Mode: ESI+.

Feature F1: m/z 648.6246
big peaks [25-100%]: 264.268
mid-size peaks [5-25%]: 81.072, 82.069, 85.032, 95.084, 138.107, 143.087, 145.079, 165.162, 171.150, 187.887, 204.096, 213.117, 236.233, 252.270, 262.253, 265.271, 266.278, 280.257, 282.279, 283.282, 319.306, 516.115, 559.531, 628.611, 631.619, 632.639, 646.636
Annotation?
Likely formula C42H81NO3 ([M+H]+, ion C42H82NO3+). This scan alone may not settle the call. (p = 0.85). Eluted at 784 s.
Assigned peaks: m/z 262.253 C18H32N+; m/z 264.268 C18H34N+; m/z 282.279 C18H36NO+

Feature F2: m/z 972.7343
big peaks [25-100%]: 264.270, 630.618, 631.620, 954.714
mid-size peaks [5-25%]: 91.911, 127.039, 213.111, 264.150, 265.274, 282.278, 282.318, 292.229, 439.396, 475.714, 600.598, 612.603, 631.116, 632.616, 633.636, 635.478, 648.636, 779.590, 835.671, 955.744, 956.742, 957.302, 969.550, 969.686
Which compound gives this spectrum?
Probably Hex2Cer 42:2;O2, C54H101NO13, as [M+H]+. (p = 0.89). Eluted at 771 s.
Assigned peaks: m/z 127.039 C6H7O3+; m/z 213.111 C11H17O4+; m/z 264.270 C18H34N+; m/z 282.278 C18H36NO+; m/z 439.396 C31H51O+; m/z 630.618 C42H80NO2+

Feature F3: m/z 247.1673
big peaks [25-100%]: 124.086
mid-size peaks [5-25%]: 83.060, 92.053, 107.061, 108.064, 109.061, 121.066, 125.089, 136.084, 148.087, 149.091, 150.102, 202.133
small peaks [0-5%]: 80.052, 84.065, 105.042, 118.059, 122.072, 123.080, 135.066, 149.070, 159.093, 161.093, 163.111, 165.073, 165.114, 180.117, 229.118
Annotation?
Ion formula probably C12H19N6+. This scan alone may not settle the call. (p = 0.89). Eluted at 791 s.
Assigned peaks: m/z 83.060 C4H7N2+; m/z 107.061 C6H7N2+; m/z 122.072 C6H8N3+; m/z 124.086 C6H10N3+; m/z 135.066 C6H7N4+; m/z 148.087 C8H10N3+ (C4H9N3 lost); m/z 150.102 C8H12N3+ (C4H7N3 lost); m/z 165.114 C8H13N4+ (C4H6N2 lost)

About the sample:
Acquired on: maXis
Study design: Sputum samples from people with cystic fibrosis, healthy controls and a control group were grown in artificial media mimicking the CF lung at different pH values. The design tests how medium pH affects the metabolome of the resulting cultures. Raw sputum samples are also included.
Run type: blank
Study: WinCF pH Experiments
